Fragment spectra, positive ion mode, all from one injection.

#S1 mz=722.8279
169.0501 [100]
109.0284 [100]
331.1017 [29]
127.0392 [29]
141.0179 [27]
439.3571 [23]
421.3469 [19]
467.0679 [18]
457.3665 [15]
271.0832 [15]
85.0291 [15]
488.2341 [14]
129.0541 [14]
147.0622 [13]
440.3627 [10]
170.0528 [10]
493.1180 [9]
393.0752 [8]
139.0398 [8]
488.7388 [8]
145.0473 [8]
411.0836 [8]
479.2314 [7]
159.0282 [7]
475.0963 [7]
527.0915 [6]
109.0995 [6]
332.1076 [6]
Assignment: By mass alone: 139.0398 C7H7O3+, 127.0392 C6H7O3+, 85.0291 C4H5O2+. Formula: undetermined. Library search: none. Eluted at 327 s.

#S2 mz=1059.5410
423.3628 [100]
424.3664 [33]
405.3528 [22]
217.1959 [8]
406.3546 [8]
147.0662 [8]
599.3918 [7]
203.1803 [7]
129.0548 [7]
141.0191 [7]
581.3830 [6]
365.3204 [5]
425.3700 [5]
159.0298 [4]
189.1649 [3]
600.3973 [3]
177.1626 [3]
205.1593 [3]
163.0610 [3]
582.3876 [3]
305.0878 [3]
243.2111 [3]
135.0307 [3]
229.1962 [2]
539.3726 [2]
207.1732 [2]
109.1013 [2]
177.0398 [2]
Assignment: Likely formula C52H82O22 ([M+H]+, ion C52H83O22+). Class: Prenol lipids. (p = 0.84). Eluted at 318 s.
Peaks:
m/z 423.3628 C30H47O+
m/z 405.3528 C30H45+
m/z 365.3204 C27H41+
m/z 217.1959 C16H25+
m/z 203.1803 C15H23+
m/z 147.0662 C6H11O4+
m/z 141.0191 C6H5O4+
m/z 129.0548 C6H9O3+

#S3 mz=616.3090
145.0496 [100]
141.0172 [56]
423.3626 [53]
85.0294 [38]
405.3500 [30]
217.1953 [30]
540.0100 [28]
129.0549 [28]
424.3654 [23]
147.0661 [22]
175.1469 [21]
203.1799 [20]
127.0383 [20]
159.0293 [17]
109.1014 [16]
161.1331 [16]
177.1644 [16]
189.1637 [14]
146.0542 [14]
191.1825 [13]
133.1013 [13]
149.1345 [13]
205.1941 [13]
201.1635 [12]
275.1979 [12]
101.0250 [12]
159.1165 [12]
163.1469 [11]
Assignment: By mass alone: 161.1331 C12H17+, 159.1165 C12H15+, 133.1013 C10H13+, 129.0549 C6H9O3+, 109.1014 C8H13+. Formula: undetermined. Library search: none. Eluted at 319 s.

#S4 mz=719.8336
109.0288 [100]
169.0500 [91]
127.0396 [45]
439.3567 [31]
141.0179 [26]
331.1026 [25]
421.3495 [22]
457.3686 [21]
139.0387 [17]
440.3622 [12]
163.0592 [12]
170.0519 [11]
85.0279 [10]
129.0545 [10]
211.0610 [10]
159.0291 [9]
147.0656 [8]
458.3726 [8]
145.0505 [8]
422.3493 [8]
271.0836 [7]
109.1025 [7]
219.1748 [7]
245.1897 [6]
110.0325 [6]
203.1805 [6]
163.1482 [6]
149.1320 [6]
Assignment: By mass alone: 163.1482 C12H19+, 149.1320 C11H17+, 127.0396 C6H7O3+, 109.0288 C6H5O2+, 85.0279 C4H5O2+. Formula: undetermined. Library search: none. Eluted at 325 s.

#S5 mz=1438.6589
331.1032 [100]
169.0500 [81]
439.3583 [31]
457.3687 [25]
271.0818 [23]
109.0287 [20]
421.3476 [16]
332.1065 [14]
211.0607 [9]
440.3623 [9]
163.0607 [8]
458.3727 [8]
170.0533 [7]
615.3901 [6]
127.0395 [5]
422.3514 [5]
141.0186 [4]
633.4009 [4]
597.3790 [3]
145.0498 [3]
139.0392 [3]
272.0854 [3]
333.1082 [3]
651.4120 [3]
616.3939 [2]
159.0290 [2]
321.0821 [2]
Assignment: By mass alone: 127.0395 C6H7O3+, 109.0287 C6H5O2+. Formula: undetermined. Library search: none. Eluted at 323 s.

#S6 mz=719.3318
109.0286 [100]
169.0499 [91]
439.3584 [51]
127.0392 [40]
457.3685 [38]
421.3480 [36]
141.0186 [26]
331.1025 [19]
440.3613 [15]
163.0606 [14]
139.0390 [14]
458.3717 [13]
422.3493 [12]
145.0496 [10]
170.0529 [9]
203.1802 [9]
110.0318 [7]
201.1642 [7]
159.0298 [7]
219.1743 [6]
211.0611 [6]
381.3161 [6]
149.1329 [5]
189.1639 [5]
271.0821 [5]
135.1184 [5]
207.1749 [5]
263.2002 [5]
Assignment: By mass alone: 149.1329 C11H17+, 127.0392 C6H7O3+, 109.0286 C6H5O2+. Formula: undetermined. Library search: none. Eluted at 323 s.

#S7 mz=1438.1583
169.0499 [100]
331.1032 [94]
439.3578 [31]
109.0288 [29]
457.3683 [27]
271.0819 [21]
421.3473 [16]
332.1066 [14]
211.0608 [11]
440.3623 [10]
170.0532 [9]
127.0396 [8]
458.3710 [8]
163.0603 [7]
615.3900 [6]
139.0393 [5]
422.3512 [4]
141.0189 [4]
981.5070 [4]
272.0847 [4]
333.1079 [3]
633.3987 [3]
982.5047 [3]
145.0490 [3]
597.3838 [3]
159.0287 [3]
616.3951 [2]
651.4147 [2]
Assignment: By mass alone: 127.0396 C6H7O3+, 109.0288 C6H5O2+. Formula: undetermined. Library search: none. Eluted at 325 s.

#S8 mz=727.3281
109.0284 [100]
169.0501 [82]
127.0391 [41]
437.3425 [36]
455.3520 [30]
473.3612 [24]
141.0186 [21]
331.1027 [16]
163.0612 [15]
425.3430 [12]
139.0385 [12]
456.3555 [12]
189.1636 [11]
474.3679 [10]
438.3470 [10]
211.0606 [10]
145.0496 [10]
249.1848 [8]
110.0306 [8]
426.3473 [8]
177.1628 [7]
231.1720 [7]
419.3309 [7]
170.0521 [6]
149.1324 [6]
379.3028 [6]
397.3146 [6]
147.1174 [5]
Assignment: By mass alone: 149.1324 C11H17+, 147.1174 C11H15+. Formula: undetermined. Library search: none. Eluted at 306 s.

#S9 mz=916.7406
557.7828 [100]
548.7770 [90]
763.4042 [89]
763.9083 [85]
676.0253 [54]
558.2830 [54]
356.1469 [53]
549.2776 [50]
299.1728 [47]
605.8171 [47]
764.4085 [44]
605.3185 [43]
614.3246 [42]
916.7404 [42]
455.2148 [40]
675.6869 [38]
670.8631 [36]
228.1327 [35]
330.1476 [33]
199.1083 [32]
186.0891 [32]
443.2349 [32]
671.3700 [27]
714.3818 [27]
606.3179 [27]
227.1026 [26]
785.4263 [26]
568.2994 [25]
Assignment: Best ion formula, uncertain: C59H98NO6+. Much of the strong signal is not assigned to this ion. Eluted at 305 s.

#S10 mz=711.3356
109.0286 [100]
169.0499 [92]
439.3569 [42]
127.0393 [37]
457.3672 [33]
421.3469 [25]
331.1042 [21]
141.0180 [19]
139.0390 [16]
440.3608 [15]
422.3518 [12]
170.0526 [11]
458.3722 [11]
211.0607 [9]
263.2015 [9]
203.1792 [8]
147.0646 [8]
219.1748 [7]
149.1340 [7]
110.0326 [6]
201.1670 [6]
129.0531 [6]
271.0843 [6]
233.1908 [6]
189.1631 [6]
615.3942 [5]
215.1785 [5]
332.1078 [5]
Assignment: By mass alone: 127.0393 C6H7O3+, 109.0286 C6H5O2+. Formula: undetermined. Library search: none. Eluted at 326 s.

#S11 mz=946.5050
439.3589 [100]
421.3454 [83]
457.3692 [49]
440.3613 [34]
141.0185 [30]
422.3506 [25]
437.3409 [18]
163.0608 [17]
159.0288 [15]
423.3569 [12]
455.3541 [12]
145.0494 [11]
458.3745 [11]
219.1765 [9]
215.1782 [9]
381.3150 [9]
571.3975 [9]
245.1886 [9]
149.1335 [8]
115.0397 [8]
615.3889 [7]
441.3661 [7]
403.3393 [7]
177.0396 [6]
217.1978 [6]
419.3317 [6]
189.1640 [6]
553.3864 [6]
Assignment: By mass alone: 149.1335 C11H17+, 115.0397 C5H7O3+. Formula: undetermined. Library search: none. Eluted at 310 s.

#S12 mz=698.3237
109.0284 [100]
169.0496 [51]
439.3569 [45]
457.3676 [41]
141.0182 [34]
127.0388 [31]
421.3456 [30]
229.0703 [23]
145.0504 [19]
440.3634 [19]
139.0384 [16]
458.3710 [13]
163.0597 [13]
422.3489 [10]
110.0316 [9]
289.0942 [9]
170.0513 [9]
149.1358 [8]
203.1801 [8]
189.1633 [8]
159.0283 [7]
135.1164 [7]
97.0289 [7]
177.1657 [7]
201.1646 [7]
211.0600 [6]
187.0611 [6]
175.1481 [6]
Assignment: By mass alone: 135.1164 C10H15+, 97.0289 C5H5O2+. Formula: undetermined. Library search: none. Eluted at 308 s.

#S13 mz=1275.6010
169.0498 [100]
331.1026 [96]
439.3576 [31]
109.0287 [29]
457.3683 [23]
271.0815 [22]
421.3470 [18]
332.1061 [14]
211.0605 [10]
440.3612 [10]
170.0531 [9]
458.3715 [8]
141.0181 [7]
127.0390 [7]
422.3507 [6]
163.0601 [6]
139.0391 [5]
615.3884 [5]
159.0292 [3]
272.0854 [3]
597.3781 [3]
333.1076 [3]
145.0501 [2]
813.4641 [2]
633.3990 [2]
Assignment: [M+H]+ of C61H94O28; probably Soyasaponin Af, CC(=O)OCC1OC(OC2C(O)COC(OC3C(O)C(C)(C)CC4C5=CCC6C7(C)CCC(OC8OC(C(=O)O)C(O)C(O)C8OC8OC(CO)C(O)C(O)C8O)C(C)(CO)C7CCC6(C)C5(C)CCC43C)C2O)C(OC(C)=O)C(OC(C)=O)C1OC(C)=O or a near isomer. Class: Organooxygen compounds. (p = 0.78). Eluted at 333 s.
Peaks:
m/z 457.3683 C30H49O3+
m/z 439.3576 C30H47O2+
m/z 421.3470 C30H45O+
m/z 331.1026 C14H19O9+
m/z 271.0815 C12H15O7+
m/z 211.0605 C10H11O5+
m/z 169.0498 C8H9O4+
m/z 163.0601 C6H11O5+
m/z 141.0181 C6H5O4+
m/z 139.0391 C7H7O3+
m/z 127.0390 C6H7O3+
m/z 109.0287 C6H5O2+
Possible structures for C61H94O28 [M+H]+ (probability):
Soyasaponin Af, CC(=O)OCC1OC(OC2C(O)COC(OC3C(O)C(C)(C)CC4C5=CCC6C7(C)CCC(OC8OC(C(=O)O)C(O)C(O)C8OC8OC(CO)C(O)C(O)C8O)C(C)(CO)C7CCC6(C)C5(C)CCC43C)C2O)C(OC(C)=O)C(OC(C)=O)C1OC(C)=O: 78%
something else: 22%

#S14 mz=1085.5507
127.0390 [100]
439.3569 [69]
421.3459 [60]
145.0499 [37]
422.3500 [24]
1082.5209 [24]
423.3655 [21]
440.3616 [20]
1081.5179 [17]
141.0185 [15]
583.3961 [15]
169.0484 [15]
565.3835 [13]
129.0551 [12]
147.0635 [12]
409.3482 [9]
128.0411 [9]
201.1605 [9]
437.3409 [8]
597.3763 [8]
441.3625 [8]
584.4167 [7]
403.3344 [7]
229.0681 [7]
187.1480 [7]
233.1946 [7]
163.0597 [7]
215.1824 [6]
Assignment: [M+H]+ of C54H84O22; a weak lead is CC1=C(O)C(=O)CC(OC2CC(C)(C)CC3C4=CCC5C6(C)CCC(OC7OC(C(=O)O)C(O)C(O)C7OC7OC(CO)C(O)C(O)C7OC7OC(CO)C(O)C(O)C7O)C(C)(CO)C6CCC5(C)C4(C)CCC23C)O1 or something close to it. (p = 0.51). Eluted at 318 s.
Peaks:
m/z 439.3569 C30H47O2+
m/z 437.3409 C30H45O2+
m/z 421.3459 C30H45O+
m/z 409.3482 C29H45O+
m/z 403.3344 C30H43+
m/z 187.1480 C14H19+
m/z 163.0597 C6H11O5+
m/z 145.0499 C6H9O4+
m/z 141.0185 C6H5O4+
m/z 129.0551 C6H9O3+
m/z 127.0390 C6H7O3+

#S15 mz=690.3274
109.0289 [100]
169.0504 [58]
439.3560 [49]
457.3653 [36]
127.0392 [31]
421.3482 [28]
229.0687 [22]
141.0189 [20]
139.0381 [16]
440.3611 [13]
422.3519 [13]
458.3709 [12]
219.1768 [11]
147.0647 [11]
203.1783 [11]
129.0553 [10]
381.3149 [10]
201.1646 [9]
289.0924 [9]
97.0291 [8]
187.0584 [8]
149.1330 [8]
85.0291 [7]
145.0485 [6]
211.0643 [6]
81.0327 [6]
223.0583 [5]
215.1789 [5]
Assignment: By mass alone: 149.1330 C11H17+, 141.0189 C6H5O4+, 129.0553 C6H9O3+, 127.0392 C6H7O3+, 109.0289 C6H5O2+, 97.0291 C5H5O2+, 85.0291 C4H5O2+. Formula: undetermined. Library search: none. Eluted at 310 s.

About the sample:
Source given for the study: food metagenome
Acquired on: maXis
Preparation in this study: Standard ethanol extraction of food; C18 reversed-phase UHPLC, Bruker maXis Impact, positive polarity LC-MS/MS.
Extract: ethanol
Method: C18 RP-UHPLC, maXis Impact, positive LC-MS/MS
Material: Tofu
Project: GFOP - Food - Plate13 complex
Repository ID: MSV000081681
